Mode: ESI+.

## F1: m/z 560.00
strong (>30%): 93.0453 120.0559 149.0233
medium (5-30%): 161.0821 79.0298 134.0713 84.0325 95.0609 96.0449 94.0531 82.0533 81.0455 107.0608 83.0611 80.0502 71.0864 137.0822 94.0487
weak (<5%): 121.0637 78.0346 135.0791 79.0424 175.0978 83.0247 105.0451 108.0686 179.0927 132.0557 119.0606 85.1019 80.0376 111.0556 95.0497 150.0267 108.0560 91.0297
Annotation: By mass alone: 134.0713 C7H8N3+, 120.0559 C6H6N3+, 107.0608 C6H7N2+, 96.0449 C5H6NO+, 95.0609 C5H7N2+, 93.0453 C5H5N2+, 83.0611 C4H7N2+, 81.0455 C4H5N2+, 80.0502 C5H6N+, 79.0298 C4H3N2+, 71.0864 C5H11+. Formula: undetermined. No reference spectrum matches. tR 55.0 min.

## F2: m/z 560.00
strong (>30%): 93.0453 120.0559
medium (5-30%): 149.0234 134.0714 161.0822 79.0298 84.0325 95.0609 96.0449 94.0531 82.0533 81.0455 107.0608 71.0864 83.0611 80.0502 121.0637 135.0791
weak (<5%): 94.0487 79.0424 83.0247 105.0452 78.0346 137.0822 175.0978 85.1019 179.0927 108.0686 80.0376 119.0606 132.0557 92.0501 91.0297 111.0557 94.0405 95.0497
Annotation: By mass alone: 134.0714 C7H8N3+, 120.0559 C6H6N3+, 107.0608 C6H7N2+, 96.0449 C5H6NO+, 95.0609 C5H7N2+, 93.0453 C5H5N2+, 83.0611 C4H7N2+, 81.0455 C4H5N2+, 80.0502 C5H6N+, 79.0298 C4H3N2+, 71.0864 C5H11+. Formula: undetermined. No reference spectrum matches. tR 55.0 min.

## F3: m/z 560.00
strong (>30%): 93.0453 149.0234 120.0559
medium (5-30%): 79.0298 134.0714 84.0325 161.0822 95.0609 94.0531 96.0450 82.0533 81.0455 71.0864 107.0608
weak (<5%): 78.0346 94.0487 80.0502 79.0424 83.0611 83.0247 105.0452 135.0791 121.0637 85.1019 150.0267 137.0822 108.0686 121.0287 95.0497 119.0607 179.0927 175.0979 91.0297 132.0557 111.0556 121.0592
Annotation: By mass alone: 134.0714 C7H8N3+, 120.0559 C6H6N3+, 107.0608 C6H7N2+, 96.0450 C5H6NO+, 95.0609 C5H7N2+, 93.0453 C5H5N2+, 81.0455 C4H5N2+, 79.0298 C4H3N2+, 71.0864 C5H11+. Formula: undetermined. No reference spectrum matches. tR 55.0 min.

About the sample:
MS platform: Q Exactive
Material: sewage sludge
Title: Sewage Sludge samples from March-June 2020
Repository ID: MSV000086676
